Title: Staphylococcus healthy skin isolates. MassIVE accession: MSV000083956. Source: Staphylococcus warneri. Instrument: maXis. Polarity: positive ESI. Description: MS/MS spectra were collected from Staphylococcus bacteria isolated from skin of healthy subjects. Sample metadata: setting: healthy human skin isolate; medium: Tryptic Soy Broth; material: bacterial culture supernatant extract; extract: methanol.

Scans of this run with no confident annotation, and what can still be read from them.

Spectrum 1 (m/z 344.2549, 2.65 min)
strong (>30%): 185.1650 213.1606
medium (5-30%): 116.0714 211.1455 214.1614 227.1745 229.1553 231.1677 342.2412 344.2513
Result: [M+H]+ of C17H33N3O4; a weak lead is Ile-Val-Leu, CCC(C)C(N)C(=O)NC(C(=O)NC(CC(C)C)C(=O)O)C(C)C or something close to it.
Fragment ions: 116.0714 = C5H10NO2+; 185.1650 = C10H21N2O+; 213.1606 = C11H21N2O2+; 227.1745 = C12H23N2O2+; 229.1553 = C11H21N2O3+; 231.1677 = C11H23N2O3+; 344.2513 = C17H34N3O4+ (precursor)

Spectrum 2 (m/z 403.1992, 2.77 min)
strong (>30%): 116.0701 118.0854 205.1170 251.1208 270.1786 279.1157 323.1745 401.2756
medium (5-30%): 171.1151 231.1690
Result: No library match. No formula scored well. Fragments with one fitting formula: 118.0854 C5H12NO2+, 116.0701 C5H10NO2+.

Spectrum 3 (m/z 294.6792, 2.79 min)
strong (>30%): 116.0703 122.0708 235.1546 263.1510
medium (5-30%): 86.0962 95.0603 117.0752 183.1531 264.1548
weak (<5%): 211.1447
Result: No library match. No formula scored well. Fragments with one fitting formula: 86.0962 C5H12N+. Commonly read as 86.0962 (leucine or isoleucine immonium), though other structures fit.

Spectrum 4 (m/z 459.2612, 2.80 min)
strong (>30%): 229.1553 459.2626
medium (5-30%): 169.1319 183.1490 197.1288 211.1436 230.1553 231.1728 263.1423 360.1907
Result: Ion formula probably C21H39N4O5S+.
Fragment ions: 169.1319 = C9H17N2O+; 183.1490 = C10H19N2O+; 197.1288 = C10H17N2O2+; 211.1436 = C11H19N2O2+; 229.1553 = C11H21N2O3+; 231.1728 = C16H23O+; 360.1907 = C16H30N3O4S+ (loss of C5H9NO); 459.2626 = C21H39N4O5S+ (precursor)

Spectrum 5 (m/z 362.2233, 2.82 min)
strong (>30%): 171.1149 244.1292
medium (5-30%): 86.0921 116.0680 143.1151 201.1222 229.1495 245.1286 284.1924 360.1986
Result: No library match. No formula scored well.

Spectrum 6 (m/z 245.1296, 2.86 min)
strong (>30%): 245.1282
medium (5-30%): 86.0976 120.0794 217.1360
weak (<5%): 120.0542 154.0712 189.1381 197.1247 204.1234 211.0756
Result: [M+H]+ of C14H16N2O2; a weak lead is cyclo(L-Phe-D-Pro), O=C1NC(Cc2ccccc2)C(=O)N2CCCC12 or something close to it.

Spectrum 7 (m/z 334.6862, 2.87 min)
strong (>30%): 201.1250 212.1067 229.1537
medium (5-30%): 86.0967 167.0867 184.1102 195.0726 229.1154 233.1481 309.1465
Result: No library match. No formula scored well. Fragments with one fitting formula: 86.0967 C5H12N+.

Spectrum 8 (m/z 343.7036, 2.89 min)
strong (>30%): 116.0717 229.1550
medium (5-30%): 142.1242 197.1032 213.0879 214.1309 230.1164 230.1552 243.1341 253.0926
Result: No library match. No formula scored well. Fragments with one fitting formula: 142.1242 C8H16NO+, 116.0717 C5H10NO2+.

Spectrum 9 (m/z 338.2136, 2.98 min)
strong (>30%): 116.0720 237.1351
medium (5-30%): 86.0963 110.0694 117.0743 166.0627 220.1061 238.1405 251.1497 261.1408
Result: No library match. No formula scored well. Fragments with one fitting formula: 116.0720 C5H10NO2+, 86.0963 C5H12N+.

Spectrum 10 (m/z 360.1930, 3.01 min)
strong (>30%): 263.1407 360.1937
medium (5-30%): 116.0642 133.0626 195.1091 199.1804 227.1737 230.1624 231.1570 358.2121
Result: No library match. No formula scored well.

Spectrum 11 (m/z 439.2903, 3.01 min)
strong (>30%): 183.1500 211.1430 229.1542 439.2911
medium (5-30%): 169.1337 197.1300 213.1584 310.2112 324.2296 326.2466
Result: Likely formula C22H38N4O5 ([M+H]+, ion C22H39N4O5+). A better scan would help confirm this.
Possible structures for C22H38N4O5 [M+H]+ (probability): CCC(C)C(N)C(=O)N1CCCC1C(=O)NC(CC(C)C)C(=O)N1CCCC1C(=O)O (in silico), p=6%; CC(C)CC(N)C(=O)N1CCCC1C(=O)NC(CC(C)C)C(=O)N1CCCC1C(=O)O (in silico), p=6%; CCC(C)C(NC(=O)C1CCCN1C(=O)C(N)CC(C)C)C(=O)N1CCCC1C(=O)O (in silico), p=4%; something else, p=84%
Fragment ions: 169.1337 = C9H17N2O+; 183.1500 = C10H19N2O+; 211.1430 = C11H19N2O2+; 213.1584 = C11H21N2O2+; 229.1542 = C11H21N2O3+; 310.2112 = C16H28N3O3+; 324.2296 = C17H30N3O3+; 439.2911 = C22H39N4O5+ (precursor)

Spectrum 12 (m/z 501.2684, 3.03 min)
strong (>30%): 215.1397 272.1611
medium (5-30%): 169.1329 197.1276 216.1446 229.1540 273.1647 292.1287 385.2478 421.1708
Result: Ion formula probably C21H37N6O8+. A better scan would help confirm this.
Fragment ions: 169.1329 = C9H17N2O+; 197.1276 = C10H17N2O2+; 215.1397 = C10H19N2O3+; 229.1540 = C11H21N2O3+; 292.1287 = C14H18N3O4+; 385.2478 = C18H33N4O5+

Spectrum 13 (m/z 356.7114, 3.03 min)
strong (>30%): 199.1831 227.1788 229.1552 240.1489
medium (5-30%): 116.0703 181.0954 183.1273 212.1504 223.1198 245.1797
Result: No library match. No formula scored well. Fragments with one fitting formula: 116.0703 C5H10NO2+.

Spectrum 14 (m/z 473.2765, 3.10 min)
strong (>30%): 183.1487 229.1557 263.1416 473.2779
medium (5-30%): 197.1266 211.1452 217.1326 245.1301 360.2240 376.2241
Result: Likely formula C25H36N4O5 ([M+H]+, ion C25H37N4O5+). A better scan would help confirm this.
Possible structures for C25H36N4O5 [M+H]+ (probability): CCC(C)C(NC(=O)C1CCCN1C(=O)C(Cc1ccccc1)NC(=O)C1CCCN1)C(=O)O (in silico), p=15%; CC(C)CC(NC(=O)C1CCCN1C(=O)C(Cc1ccccc1)NC(=O)C1CCCN1)C(=O)O (in silico), p=3%; something else, p=82%
Fragment ions: 183.1487 = C10H19N2O+; 197.1266 = C10H17N2O2+; 211.1452 = C11H19N2O2+; 217.1326 = C13H17N2O+; 360.2240 = C20H30N3O3+; 376.2241 = C20H30N3O4+ (loss of C5H7NO); 473.2779 = C25H37N4O5+ (precursor)

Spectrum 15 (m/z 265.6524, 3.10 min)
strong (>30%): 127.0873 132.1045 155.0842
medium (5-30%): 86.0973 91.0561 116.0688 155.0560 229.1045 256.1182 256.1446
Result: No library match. No formula scored well.

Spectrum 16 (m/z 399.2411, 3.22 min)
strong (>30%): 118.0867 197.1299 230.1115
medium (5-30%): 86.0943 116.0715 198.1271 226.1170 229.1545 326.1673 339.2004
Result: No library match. No formula scored well. Fragments with one fitting formula: 118.0867 C5H12NO2+, 116.0715 C5H10NO2+.

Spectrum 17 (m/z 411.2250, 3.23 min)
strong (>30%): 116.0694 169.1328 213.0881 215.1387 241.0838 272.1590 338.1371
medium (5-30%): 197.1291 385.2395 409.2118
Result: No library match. No formula scored well. Fragments with one fitting formula: 116.0694 C5H10NO2+.

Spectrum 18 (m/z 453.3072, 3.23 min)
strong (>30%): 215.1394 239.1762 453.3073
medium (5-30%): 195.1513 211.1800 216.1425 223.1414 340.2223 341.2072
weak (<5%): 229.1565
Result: Ion formula probably C23H41N4O5+.
Fragment ions: 211.1800 = C12H23N2O+; 215.1394 = C10H19N2O3+; 340.2223 = C17H30N3O4+; 453.3073 = C23H41N4O5+ (precursor)

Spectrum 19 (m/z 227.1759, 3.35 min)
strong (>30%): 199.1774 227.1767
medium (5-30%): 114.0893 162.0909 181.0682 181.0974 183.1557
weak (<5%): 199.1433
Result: The ion is C12H23N2O2+. A better scan would help confirm this.

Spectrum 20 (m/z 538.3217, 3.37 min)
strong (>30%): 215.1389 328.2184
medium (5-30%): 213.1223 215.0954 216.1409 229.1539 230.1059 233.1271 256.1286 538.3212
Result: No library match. No formula scored well.

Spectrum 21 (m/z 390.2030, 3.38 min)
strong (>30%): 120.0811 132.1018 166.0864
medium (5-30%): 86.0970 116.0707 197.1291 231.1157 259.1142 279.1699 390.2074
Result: Ion formula probably C20H28N3O5+.
Fragment ions: 86.0970 = C5H12N+; 116.0707 = C5H10NO2+; 120.0811 = C8H10N+; 132.1018 = C6H14NO2+; 166.0864 = C9H12NO2+; 197.1291 = C10H17N2O2+; 231.1157 = C18H15+; 259.1142 = C19H15O+; 279.1699 = C15H23N2O3+

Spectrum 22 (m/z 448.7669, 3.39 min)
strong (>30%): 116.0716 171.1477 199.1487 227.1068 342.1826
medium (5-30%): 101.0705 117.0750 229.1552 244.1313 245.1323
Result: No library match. No formula scored well. Fragments with one fitting formula: 116.0716 C5H10NO2+, 101.0705 C4H9N2O+.

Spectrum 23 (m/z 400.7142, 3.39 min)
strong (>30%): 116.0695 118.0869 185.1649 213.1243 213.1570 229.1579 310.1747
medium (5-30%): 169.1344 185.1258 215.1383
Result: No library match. No formula scored well. Fragments with one fitting formula: 118.0869 C5H12NO2+, 116.0695 C5H10NO2+.

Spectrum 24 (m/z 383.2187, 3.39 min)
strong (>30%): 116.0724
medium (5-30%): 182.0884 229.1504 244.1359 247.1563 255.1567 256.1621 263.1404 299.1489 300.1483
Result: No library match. No formula scored well. Fragments with one fitting formula: 116.0724 C5H10NO2+.

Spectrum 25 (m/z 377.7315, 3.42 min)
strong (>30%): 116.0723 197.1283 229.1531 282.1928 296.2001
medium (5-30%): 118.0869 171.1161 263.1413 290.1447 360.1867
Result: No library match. No formula scored well. Fragments with one fitting formula: 118.0869 C5H12NO2+, 116.0723 C5H10NO2+.

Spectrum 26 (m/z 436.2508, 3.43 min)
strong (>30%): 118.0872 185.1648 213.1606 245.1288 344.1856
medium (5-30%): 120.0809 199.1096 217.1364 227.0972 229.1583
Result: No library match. No formula scored well. Fragments with one fitting formula: 118.0872 C5H12NO2+.

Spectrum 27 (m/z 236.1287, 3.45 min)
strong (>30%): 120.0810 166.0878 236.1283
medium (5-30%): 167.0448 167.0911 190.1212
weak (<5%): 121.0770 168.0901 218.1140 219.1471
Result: Ion formula probably C13H18NO3+.
Possible structures for C13H17NO3 [M+H]+ (probability): 2-(2-methylpropanoylamino)-3-phenylpropanoic acid, CC(C)C(=O)NC(Cc1ccccc1)C(=O)O, p=29%; Phe-C4:0, CCCC(=O)NC(Cc1ccccc1)C(=O)O, p=16%; something else, p=55%
Fragment ions: 120.0810 = C8H10N+; 166.0878 = C9H12NO2+ (loss of C4H6O); 190.1212 = C12H16NO+ (loss of CH2O2); 236.1283 = C13H18NO3+ (precursor)

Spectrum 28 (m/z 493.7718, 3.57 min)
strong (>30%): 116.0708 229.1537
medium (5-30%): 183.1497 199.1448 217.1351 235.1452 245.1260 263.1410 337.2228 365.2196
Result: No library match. No formula scored well. Fragments with one fitting formula: 116.0708 C5H10NO2+.

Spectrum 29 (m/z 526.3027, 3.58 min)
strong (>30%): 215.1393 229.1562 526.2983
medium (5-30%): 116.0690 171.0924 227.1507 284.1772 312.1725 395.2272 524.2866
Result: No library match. No formula scored well. Fragments with one fitting formula: 116.0690 C5H10NO2+.

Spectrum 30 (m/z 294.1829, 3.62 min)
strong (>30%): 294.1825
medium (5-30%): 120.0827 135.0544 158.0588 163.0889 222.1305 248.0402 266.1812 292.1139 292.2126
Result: Ion formula probably C15H24N3O3+. A better scan would help confirm this.

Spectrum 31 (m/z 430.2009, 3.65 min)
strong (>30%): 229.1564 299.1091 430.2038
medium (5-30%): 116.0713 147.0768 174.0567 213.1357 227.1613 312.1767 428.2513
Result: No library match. No formula scored well. Fragments with one fitting formula: 116.0713 C5H10NO2+.

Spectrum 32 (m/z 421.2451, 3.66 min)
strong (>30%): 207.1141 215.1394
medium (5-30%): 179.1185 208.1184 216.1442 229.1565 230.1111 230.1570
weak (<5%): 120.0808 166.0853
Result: Likely formula C21H32N4O5 ([M+H]+, ion C21H33N4O5+). A better scan would help confirm this.
Fragment ions: 120.0808 = C8H10N+; 179.1185 = C10H15N2O+; 215.1394 = C10H19N2O3+; 230.1111 = C9H16N3O4+

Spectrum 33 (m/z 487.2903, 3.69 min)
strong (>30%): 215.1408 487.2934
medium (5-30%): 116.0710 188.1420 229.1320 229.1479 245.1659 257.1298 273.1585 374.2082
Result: Ion formula probably C26H39N4O5+.
Fragment ions: 116.0710 = C5H10NO2+; 188.1420 = C13H18N+; 229.1320 = C14H17N2O+; 245.1659 = C15H21N2O+; 487.2934 = C26H39N4O5+ (precursor)

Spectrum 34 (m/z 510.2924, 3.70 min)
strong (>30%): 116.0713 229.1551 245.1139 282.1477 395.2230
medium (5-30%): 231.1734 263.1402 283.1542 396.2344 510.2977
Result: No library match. No formula scored well. Fragments with one fitting formula: 116.0713 C5H10NO2+.
